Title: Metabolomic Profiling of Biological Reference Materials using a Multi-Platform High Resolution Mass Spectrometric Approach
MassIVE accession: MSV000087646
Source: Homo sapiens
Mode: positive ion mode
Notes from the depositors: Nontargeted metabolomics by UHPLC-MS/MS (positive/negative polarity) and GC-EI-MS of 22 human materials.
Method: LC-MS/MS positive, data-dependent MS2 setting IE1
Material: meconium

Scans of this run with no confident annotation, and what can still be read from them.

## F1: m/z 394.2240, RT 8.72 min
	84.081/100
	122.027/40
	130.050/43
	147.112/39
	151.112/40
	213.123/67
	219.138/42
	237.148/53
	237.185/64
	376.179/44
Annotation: Low-mass fragments fit 151.112 C10H15O+, 147.112 C6H15N2O2+, 130.050 C5H8NO3+, 84.081 C5H10N+. No formula scored well. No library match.

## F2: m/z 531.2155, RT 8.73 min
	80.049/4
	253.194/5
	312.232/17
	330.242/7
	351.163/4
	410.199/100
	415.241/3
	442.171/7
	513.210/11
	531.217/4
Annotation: Formula candidates: C27H35N2O7S+ 0.35. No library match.

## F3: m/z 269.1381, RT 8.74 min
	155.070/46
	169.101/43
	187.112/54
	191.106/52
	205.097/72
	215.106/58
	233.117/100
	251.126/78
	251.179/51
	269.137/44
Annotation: Precursor loses 2 H2O to 233.117, 3 H2O to 215.106. Low-mass fragments fit 155.070 C8H11O3+. No formula scored well. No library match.

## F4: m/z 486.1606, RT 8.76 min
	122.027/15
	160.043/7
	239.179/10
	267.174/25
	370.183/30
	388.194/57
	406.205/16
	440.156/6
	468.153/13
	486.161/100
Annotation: Best ion formula, uncertain: C22H32NO7S2+.
Assigned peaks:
122.027 C3H8NO2S+
160.043 C6H10NO2S+
239.179 C18H23+
267.174 C19H23O+
388.194 C22H30NO3S+ (H2O4S lost)
406.205 C22H32NO4S+ (SO3 lost)
440.156 C21H30NO5S2+ (CH2O2 lost)
486.161 precursor

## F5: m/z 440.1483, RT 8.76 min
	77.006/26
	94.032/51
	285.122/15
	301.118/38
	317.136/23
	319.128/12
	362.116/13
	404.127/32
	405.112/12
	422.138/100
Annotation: Likely formula C19H25N3O7S ([M+H]+, ion C19H26N3O7S+). This scan alone may not settle the call.
Assigned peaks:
77.006 C2H5OS+
94.032 C2H8NOS+
285.122 C13H19NO6+•
301.118 C16H17N2O4+
317.136 C16H19N3O4+•
319.128 C16H19N2O5+
362.116 C17H20N3O4S+ (C2H6O3 lost)
404.127 C19H22N3O5S+ (2 H2O lost)
405.112 C19H21N2O6S+ (H2O + NH3 lost)
422.138 C19H24N3O6S+ (H2O lost)

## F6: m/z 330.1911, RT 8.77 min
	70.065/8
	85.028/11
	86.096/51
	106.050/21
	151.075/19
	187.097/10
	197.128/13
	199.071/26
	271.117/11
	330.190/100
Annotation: Best ion formula, uncertain: C16H28NO6+.
Assigned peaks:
70.065 C4H8N+
85.028 C4H5O2+
86.096 C5H12N+
106.050 C3H8NO3+
151.075 C9H11O2+
187.097 C9H15O4+
271.117 C13H19O6+ (C3H9N lost)
330.190 precursor

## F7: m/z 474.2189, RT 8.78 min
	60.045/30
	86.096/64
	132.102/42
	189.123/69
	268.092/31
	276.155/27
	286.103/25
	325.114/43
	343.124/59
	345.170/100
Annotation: Best ion formula, uncertain: C19H32N5O9+.
Candidates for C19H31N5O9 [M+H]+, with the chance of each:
CCC(C)C(NC(=O)CNC(=O)C(C)NC(=O)C(CC(=O)O)NC(=O)C(C)NC=O)C(=O)O (in silico) (7%)
CC(C)CC(NC(=O)C(C)NC(=O)C(CC(=O)O)NC(=O)CNC(=O)CCC(=O)O)C(N)=O (3%)
none of these (90%)
Assigned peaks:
60.045 C2H6NO+
86.096 C5H12N+
132.102 C6H14NO2+
189.123 C8H17N2O3+
268.092 C11H14N3O5+
276.155 C11H22N3O5+
286.103 C11H16N3O6+
325.114 C13H17N4O6+
343.124 C13H19N4O7+

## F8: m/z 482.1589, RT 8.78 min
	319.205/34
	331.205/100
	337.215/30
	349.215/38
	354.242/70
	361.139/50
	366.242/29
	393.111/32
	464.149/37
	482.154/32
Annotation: Precursor loses H2O to 464.149. No formula scored well. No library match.

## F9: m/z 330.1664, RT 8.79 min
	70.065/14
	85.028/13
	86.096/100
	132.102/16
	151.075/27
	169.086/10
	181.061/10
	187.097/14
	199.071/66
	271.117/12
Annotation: Best ion formula, uncertain: C14H24N3O6+.
Assigned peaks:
70.065 C4H8N+
85.028 C4H5O2+
86.096 C5H12N+
132.102 C6H14NO2+
151.075 C9H11O2+
169.086 C9H13O3+
181.061 C8H9N2O3+
187.097 C9H15O4+
199.071 C8H11N2O4+
271.117 C11H17N3O5+•

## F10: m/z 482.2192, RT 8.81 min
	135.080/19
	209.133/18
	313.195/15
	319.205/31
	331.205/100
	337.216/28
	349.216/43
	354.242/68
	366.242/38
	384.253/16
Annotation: Low-mass fragments fit 135.080 C9H11O+. No formula scored well. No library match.

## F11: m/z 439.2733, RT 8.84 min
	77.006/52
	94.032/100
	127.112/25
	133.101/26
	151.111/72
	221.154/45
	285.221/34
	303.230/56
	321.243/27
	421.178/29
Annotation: Low-mass fragments fit 151.111 C10H15O+, 133.101 C10H13+, 127.112 C8H15O+. Formula candidates: C22H39N4O3S+ 0.21. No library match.

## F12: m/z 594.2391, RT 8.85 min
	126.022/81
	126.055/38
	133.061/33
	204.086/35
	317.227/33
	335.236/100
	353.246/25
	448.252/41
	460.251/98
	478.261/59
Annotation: Likely formula C26H43NO10S2 ([M+H]+, ion C26H44NO10S2+). Likely class: Steroids and steroid derivatives.
Assigned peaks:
126.022 C2H8NO3S+
126.055 C6H8NO2+
204.086 C8H14NO5+
317.227 C24H29+
335.236 C24H31O+
353.246 C24H33O2+
448.252 C25H38NO4S+

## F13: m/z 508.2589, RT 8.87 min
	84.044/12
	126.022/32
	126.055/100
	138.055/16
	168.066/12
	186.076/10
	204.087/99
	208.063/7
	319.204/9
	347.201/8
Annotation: Low-mass fragments fit 168.066 C8H10NO3+, 138.055 C7H8NO2+, 126.055 C6H8NO2+, 84.044 C4H6NO+. No formula scored well. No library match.

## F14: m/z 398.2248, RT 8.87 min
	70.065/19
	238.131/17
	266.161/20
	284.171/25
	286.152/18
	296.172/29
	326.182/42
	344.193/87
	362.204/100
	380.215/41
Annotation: Precursor loses H2O to 380.215, 2 H2O to 362.204, 3 H2O to 344.193. Low-mass fragments fit 70.065 C4H8N+. No formula scored well. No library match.

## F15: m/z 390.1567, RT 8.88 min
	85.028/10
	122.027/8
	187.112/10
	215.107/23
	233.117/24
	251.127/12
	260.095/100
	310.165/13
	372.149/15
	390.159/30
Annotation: Low-mass fragments fit 85.028 C4H5O2+. No formula scored well. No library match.

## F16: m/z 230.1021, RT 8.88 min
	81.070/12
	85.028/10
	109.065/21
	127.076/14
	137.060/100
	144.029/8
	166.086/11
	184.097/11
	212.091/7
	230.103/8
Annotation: A weak lead: FA 8:2;O2 amide of glycine, C10H15NO5, [M+H]+.
Assigned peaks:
81.070 C6H9+
85.028 C4H5O2+
109.065 C7H9O+
127.076 C7H11O2+
137.060 C8H9O2+ (C2H7NO3 lost)
144.029 C5H6NO4+ (C5H10O lost)
166.086 C9H12NO2+ (CH2O2 + H2O lost)
184.097 C9H14NO3+ (CH2O2 lost)
212.091 C10H14NO4+ (H2O lost)
230.103 precursor

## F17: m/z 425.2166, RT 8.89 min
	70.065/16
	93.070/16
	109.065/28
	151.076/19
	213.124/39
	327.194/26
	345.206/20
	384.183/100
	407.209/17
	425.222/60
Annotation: Low-mass fragments fit 151.076 C9H11O2+, 109.065 C7H9O+, 93.070 C7H9+, 70.065 C4H8N+. No formula scored well. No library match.

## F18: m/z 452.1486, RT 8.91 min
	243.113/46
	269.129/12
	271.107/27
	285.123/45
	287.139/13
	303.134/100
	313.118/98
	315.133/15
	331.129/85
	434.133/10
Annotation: Best ion formula, uncertain: C20H26N3O7S+.
Assigned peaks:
243.113 C14H15N2O2+
269.129 C16H17N2O2+
271.107 C15H15N2O3+
285.123 C16H17N2O3+
287.139 C16H19N2O3+
303.134 C16H19N2O4+
313.118 C17H17N2O4+
315.133 C17H19N2O4+
331.129 C17H19N2O5+

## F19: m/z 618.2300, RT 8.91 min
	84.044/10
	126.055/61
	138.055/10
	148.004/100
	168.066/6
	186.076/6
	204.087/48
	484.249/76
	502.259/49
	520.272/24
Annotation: Low-mass fragments fit 168.066 C8H10NO3+, 138.055 C7H8NO2+, 126.055 C6H8NO2+, 84.044 C4H6NO+. No formula scored well. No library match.

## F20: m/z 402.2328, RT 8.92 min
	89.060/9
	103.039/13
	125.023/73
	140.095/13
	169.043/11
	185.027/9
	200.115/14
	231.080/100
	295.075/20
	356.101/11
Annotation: Low-mass fragments fit 125.023 C6H5O3+, 103.039 C4H7O3+, 89.060 C4H9O2+. No formula scored well. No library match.

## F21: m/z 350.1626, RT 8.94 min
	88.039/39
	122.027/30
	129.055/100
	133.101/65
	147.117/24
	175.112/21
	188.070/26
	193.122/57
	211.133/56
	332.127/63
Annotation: Low-mass fragments fit 147.117 C11H15+, 133.101 C10H13+, 129.055 C6H9O3+, 88.039 C3H6NO2+. No formula scored well. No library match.

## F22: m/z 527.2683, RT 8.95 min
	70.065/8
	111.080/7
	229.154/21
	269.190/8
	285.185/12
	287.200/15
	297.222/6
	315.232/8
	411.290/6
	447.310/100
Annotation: Low-mass fragments fit 111.080 C7H11O+, 70.065 C4H8N+. Formula candidates: C28H39N4O4S+ 0.19. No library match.

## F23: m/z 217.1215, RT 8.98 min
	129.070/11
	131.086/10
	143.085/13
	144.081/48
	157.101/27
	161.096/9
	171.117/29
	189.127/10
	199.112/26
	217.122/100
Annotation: Best ion formula, uncertain: C14H17O2+.
Assigned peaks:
129.070 C10H9+ (C4H8O2 lost)
131.086 C10H11+ (C4H6O2 lost)
143.085 C11H11+ (C3H6O2 lost)
157.101 C12H13+ (C2H4O2 lost)
161.096 C11H13O+ (C3H4O lost)
171.117 C13H15+ (CH2O2 lost)
189.127 C13H17O+ (CO lost)
199.112 C14H15O+ (H2O lost)
217.122 precursor

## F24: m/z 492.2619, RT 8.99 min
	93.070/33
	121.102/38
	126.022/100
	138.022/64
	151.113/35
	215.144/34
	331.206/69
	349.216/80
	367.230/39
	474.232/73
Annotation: Low-mass fragments fit 93.070 C7H9+. No formula scored well. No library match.

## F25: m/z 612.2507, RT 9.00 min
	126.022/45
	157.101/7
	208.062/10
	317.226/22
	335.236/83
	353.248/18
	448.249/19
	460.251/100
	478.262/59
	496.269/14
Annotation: Likely formula C26H45NO11S2 ([M+H]+, ion C26H46NO11S2+).
Candidates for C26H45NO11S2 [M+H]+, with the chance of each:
CC(CCC(=O)NCCS(=O)(=O)O)C1CCC2C3C(O)CC4CC(OS(=O)(=O)O)CCC4(CO)C3CC(O)C12C (in silico) (7%)
CC(CCC(=O)NCCS(=O)(=O)O)C1CCC2C3C(O)CC4CC(OS(=O)(=O)O)CCC4(C)C3CC(O)C12CO (in silico) (5%)
none of these (88%)
Assigned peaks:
126.022 C2H8NO3S+
157.101 C12H13+
317.226 C24H29+
335.236 C24H31O+
353.248 C24H33O2+

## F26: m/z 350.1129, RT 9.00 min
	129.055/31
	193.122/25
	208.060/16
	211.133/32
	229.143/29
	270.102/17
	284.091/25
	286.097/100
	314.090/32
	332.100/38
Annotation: Best ion formula, uncertain: C19H16N3O4+.
Assigned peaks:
129.055 C6H9O3+
208.060 C10H10NO4+
270.102 C18H12N3+ (CH4O4 lost)
284.091 C16H14NO4+ (C3H2N2 lost)
286.097 C18H12N3O+ (CH2O2 + H2O lost)

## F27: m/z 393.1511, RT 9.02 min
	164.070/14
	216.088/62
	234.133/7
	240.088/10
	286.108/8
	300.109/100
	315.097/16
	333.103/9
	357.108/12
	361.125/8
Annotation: Best ion formula, uncertain: C16H21N6O6+. This scan alone may not settle the call.
Candidates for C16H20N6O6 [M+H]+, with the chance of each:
COC(=O)NC(C(=O)OC)C(O)Cc1c(C)nc2n(C)c3nc[nH]c3c(=O)n12 (41%)
none of these (59%)
Assigned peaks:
164.070 C9H10NO2+
216.088 C10H10N5O+
240.088 C12H10N5O+
300.109 C14H14N5O3+ (C2H7NO3 lost)
357.108 C16H15N5O5+•
361.125 C15H17N6O5+ (CH4O lost)

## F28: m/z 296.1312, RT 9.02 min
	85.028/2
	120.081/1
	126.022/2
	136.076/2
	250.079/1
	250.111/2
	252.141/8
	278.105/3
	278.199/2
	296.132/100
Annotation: Precursor loses CO2 to 252.141. Low-mass fragments fit 136.076 C8H10NO+, 120.081 C8H10N+, 85.028 C4H5O2+. No formula scored well. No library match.

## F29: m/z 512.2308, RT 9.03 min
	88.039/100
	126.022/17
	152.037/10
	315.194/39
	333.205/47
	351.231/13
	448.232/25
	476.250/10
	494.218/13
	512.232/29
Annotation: Low-mass fragments fit 88.039 C3H6NO2+. No formula scored well. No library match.

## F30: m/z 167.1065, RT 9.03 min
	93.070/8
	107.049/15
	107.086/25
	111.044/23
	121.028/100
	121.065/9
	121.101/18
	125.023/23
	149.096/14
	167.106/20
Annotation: The ion is C10H15O2+. May be an in-source fragment.

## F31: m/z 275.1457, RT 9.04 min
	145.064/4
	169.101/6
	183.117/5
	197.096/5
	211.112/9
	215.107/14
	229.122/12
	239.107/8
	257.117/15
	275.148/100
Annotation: Low-mass fragments fit 169.101 C13H13+. No formula scored well. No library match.

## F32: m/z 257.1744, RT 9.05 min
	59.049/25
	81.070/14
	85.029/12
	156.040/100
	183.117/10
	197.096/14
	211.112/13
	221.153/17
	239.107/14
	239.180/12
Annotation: Best ion formula, uncertain: C14H25O4+. Another ion of the same compound would help confirm this.

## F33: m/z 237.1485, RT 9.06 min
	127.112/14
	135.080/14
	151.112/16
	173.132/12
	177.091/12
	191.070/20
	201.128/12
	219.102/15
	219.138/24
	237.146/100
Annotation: Precursor loses H2O to 219.138, 2 H2O to 201.128, CH2O2 + H2O to 173.132. Low-mass fragments fit 173.132 C13H17+, 151.112 C10H15O+, 135.080 C9H11O+, 127.112 C8H15O+. No formula scored well. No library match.

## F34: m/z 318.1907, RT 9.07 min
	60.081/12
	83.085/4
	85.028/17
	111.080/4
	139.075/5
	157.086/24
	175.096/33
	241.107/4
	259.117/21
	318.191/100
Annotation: A weak lead: CAR 8:1;O2, C15H27NO6, [M+H]+.
Assigned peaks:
60.081 C3H10N+
83.085 C6H11+
85.028 C4H5O2+
111.080 C7H11O+
139.075 C8H11O2+
157.086 C8H13O3+
175.096 C8H15O4+
241.107 C12H17O5+ (C3H11NO lost)
259.117 C12H19O6+ (C3H9N lost)
318.191 precursor
